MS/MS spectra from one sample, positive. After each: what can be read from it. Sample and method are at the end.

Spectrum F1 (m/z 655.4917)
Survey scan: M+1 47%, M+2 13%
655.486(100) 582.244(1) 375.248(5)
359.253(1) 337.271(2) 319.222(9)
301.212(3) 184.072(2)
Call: Ion formula probably C39H68NaO6+. Retention 566 s. Energy setting: 27.
Annotated peaks: 655.486 C39H68NaO6+ (precursor); 375.248 C21H36NaO4+; 359.253 C21H36NaO3+; 337.271 C21H37O3+; 319.222 C18H32NaO3+; 301.212 C18H30NaO2+; 184.072 C9H12O4+•

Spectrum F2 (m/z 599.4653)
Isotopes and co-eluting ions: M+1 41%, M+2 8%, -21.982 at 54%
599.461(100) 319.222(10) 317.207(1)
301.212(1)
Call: Ion formula probably C36H64NaO5+. This ion alone may not settle the call. Retention 569 s. Energy setting: 27.
Annotated peaks: 599.461 C36H64NaO5+ (precursor); 319.222 C18H32NaO3+; 317.207 C18H30NaO3+; 301.212 C18H30NaO2+

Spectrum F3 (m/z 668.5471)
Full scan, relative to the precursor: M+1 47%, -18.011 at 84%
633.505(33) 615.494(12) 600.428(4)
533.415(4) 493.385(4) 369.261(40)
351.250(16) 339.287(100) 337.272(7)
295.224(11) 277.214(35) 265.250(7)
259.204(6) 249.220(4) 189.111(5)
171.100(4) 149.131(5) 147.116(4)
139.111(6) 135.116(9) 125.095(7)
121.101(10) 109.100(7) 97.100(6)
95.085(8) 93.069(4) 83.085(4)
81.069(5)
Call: Ion formula probably C39H74NO7+. Retention 572 s. Energy setting: 27.
Annotated peaks: 633.505 C39H69O6+; 615.494 C39H67O5+; 493.385 C30H53O5+; 369.261 C21H37O5+; 351.250 C21H35O4+; 339.287 C21H39O3+; 337.272 C21H37O3+; 295.224 C18H31O3+; 277.214 C18H29O2+; 265.250 C18H33O+; 259.204 C18H27O+; 249.220 C17H29O+; 189.111 C9H17O4+; 149.131 C11H17+; 147.116 C11H15+; 139.111 C9H15O+; 135.116 C10H15+; 125.095 C8H13O+; 121.101 C9H13+; 109.100 C8H13+; 97.100 C7H13+; 95.085 C7H11+; 83.085 C6H11+; 81.069 C6H9+

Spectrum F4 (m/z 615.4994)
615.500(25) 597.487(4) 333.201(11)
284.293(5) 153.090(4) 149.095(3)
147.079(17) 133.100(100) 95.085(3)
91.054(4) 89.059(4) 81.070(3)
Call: Ion formula probably C39H67O5+. The spectrum may be mixed. Retention 570 s. Energy setting: 27.
Annotated peaks: 615.500 C39H67O5+ (precursor); 597.487 C39H65O4+; 147.079 C10H11O+; 133.100 C10H13+; 91.054 C7H7+

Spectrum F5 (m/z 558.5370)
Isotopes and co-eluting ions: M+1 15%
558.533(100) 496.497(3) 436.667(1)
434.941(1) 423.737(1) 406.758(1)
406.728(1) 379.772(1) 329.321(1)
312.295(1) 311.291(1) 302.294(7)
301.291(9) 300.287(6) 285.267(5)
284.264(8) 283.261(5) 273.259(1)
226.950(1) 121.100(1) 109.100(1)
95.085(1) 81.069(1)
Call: Ion formula probably C34H70NO4+. The selected precursor is its M+2 isotope peak. Retention 568 s. Energy setting: 27.

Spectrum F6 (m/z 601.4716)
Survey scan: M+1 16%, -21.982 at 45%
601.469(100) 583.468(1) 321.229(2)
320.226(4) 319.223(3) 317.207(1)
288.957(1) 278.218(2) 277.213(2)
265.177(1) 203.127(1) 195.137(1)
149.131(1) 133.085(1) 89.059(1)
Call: Ion formula probably C30H66NO10+. The selected precursor is its M+1 isotope peak. Retention 570 s. Energy setting: 27.

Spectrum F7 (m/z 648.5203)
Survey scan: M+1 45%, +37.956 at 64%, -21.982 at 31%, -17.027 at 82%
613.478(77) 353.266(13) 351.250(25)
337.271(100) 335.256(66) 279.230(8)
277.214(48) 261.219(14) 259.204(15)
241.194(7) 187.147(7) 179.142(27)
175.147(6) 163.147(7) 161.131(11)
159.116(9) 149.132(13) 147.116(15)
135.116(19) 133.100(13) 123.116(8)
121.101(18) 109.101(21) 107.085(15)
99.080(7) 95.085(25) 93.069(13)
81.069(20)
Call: Ion formula probably C39H70NO6+. Retention 575 s. Energy setting: 27.
Annotated peaks: 613.478 C39H65O5+; 353.266 C21H37O4+; 351.250 C21H35O4+; 337.271 C21H37O3+; 335.256 C21H35O3+; 279.230 C18H31O2+; 277.214 C18H29O2+; 261.219 C18H29O+; 259.204 C18H27O+; 241.194 C18H25+; 187.147 C14H19+; 179.142 C12H19O+; 175.147 C13H19+; 163.147 C12H19+; 161.131 C12H17+; 159.116 C12H15+; 149.132 C11H17+; 147.116 C11H15+; 135.116 C10H15+; 133.100 C10H13+; 123.116 C9H15+; 121.101 C9H13+; 109.101 C8H13+; 107.085 C8H11+; 99.080 C6H11O+; 95.085 C7H11+; 93.069 C7H9+; 81.069 C6H9+

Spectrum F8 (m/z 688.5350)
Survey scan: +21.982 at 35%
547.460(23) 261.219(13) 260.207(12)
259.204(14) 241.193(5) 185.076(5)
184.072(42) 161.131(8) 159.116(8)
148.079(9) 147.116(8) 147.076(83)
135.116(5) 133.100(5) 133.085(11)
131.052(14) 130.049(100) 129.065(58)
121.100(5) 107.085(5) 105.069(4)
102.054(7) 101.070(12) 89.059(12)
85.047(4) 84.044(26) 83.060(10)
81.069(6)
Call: By mass alone: 161.131 C12H17+, 159.116 C12H15+, 147.116 C11H15+, 147.076 C5H11N2O3+, 133.100 C10H13+, 133.085 C6H13O3+, 130.049 C5H8NO3+, 129.065 C5H9N2O2+, 107.085 C8H11+, 102.054 C4H8NO2+, 101.070 C4H9N2O+, 89.059 C4H9O2+, 84.044 C4H6NO+, 83.060 C4H7N2+, 81.069 C6H9+. Possible markers: 84.044 (glutamate or glutamine fragment). Retention 577 s. Energy setting: 27.

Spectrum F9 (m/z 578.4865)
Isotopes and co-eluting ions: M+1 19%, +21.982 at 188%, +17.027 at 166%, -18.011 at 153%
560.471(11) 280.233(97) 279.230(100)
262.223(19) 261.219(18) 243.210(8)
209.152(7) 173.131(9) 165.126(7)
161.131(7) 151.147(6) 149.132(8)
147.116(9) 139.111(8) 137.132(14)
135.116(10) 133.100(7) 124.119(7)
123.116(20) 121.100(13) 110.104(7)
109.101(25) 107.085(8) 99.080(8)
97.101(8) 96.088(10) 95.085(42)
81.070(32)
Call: Ion formula probably C36H65O5+. The selected precursor is its M+1 isotope peak. Retention 571 s. Energy setting: 27.

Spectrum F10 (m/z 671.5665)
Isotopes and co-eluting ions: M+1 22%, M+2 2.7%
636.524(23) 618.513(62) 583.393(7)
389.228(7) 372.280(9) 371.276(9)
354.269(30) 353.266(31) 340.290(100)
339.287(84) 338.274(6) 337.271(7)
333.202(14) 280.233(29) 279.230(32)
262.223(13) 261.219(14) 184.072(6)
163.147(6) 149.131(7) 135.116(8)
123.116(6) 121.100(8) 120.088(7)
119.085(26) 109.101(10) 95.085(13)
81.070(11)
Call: The ion is C39H76NO7+. The selected precursor is its M+1 isotope peak. Retention 566 s. Energy setting: 27.

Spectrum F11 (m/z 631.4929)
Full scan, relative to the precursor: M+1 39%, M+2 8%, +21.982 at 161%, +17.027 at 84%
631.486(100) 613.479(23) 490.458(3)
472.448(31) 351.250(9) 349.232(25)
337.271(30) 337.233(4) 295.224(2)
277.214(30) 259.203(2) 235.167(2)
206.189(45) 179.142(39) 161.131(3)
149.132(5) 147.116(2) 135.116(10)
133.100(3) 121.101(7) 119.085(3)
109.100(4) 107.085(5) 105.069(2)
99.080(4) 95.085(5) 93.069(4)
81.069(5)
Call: Neutral losses: H2O to 613.479. By mass alone: 161.131 C12H17+, 149.132 C11H17+, 147.116 C11H15+, 135.116 C10H15+, 133.100 C10H13+, 121.101 C9H13+, 119.085 C9H11+, 109.100 C8H13+, 107.085 C8H11+, 105.069 C8H9+, 99.080 C6H11O+, 95.085 C7H11+, 93.069 C7H9+, 81.069 C6H9+. Retention 571 s. Energy setting: 27.

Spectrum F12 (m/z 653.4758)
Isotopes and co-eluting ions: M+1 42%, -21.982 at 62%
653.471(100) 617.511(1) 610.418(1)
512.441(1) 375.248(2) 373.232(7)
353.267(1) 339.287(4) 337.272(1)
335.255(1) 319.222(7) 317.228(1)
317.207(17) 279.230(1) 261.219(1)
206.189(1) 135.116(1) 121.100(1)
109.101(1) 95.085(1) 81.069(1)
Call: Ion formula probably C39H66NaO6+. Retention 571 s. Energy setting: 27.
Annotated peaks: 653.471 C39H66NaO6+ (precursor); 375.248 C21H36NaO4+; 373.232 C21H34NaO4+; 353.267 C21H37O4+; 339.287 C21H39O3+; 337.272 C21H37O3+; 335.255 C19H36NaO3+; 319.222 C18H32NaO3+; 317.207 C18H30NaO3+; 279.230 C18H31O2+; 261.219 C18H29O+; 95.085 C7H11+

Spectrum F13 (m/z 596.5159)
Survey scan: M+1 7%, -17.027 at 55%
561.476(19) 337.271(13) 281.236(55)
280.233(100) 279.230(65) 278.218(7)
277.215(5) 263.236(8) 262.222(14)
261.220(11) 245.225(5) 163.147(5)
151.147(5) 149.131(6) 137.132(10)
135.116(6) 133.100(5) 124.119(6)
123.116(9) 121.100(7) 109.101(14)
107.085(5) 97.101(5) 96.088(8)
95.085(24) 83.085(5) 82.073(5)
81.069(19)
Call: Ion formula probably C36H68NO5+. The selected precursor is its M+2 isotope peak. Retention 572 s. Energy setting: 27.

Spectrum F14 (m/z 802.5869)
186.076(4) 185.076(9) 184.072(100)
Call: Ion formula probably C44H83NO9P+. The selected precursor is its M+2 isotope peak. Retention 566 s. Energy setting: 27.

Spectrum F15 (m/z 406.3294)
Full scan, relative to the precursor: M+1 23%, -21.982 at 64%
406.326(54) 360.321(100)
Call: The ion is C23H45NNaO3+. This scan alone may not settle the call. Retention 570 s. Energy setting: 27.
Structure candidates for C23H45NO3 [M+Na]+, most likely first: 21% Serinolamide A, CCCCCCCCCCCCCC=CCCC(=O)N(C)C(CO)COC; 3% 11-(dodecanoylamino)undecanoic acid, CCCCCCCCCCCC(=O)NCCCCCCCCCCC(=O)O; 76% none of these
Annotated peaks: 406.326 C23H45NNaO3+ (precursor); 360.321 C22H43NNaO+

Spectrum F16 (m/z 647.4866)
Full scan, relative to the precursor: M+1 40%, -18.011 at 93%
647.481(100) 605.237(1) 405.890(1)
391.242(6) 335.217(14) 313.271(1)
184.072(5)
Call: Formula candidates: C37H68NaO7+ (score 0.30, explains 87%). Retention 568 s. Energy setting: 27.

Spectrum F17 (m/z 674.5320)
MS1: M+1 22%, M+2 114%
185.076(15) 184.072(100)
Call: Lipid SM 32:2;O2 (C37H73N2O6P, [M+H]+); chains and positions are not fixed. The selected precursor is its M+1 isotope peak. Retention 568 s. Energy setting: 27.

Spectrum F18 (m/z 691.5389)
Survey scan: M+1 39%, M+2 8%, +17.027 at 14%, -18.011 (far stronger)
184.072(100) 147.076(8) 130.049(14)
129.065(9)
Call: Likely formula C37H75N2O7P ([M+H]+, ion C37H76N2O7P+). Retention 572 s. Energy setting: 27.
Annotated peaks: 184.072 C5H15NO4P+; 147.076 C5H11N2O3+; 130.049 C5H8NO3+; 129.065 C5H9N2O2+

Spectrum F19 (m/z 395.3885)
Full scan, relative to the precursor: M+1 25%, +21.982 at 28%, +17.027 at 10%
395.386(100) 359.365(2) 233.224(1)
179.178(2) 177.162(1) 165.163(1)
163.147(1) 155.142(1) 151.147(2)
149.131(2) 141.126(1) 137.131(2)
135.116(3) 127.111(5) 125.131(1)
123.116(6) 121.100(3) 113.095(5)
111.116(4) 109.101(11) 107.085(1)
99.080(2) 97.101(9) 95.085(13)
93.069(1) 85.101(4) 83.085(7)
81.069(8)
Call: A weak lead: FA 26:1, C26H50O2, [M+H]+. Retention 568 s. Energy setting: 27.
Annotated peaks: 395.386 C26H51O2+ (precursor); 359.365 C26H47+; 179.178 C13H23+; 177.162 C13H21+; 165.163 C12H21+; 163.147 C12H19+; 155.142 C10H19O+; 151.147 C11H19+; 149.131 C11H17+; 141.126 C9H17O+; 137.131 C10H17+; 135.116 C10H15+; 127.111 C8H15O+; 125.131 C9H17+; 123.116 C9H15+; 121.100 C9H13+; 113.095 C7H13O+; 111.116 C8H15+; 109.101 C8H13+; 107.085 C8H11+; 99.080 C6H11O+; 97.101 C7H13+; 95.085 C7H11+; 93.069 C7H9+; 85.101 C6H13+; 83.085 C6H11+; 81.069 C6H9+

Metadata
Source: Helicoverpa armigera
Acquired on: Thermo Fusion Tribrid Orbitrap
Study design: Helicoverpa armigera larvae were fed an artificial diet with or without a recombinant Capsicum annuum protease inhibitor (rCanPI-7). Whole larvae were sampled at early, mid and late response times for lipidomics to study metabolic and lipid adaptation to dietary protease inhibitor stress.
Sample: method: positive mode; medium: artificial diet; time: mid response (12-24 h); material: whole larvae; treatment: artificial diet (control)
Study: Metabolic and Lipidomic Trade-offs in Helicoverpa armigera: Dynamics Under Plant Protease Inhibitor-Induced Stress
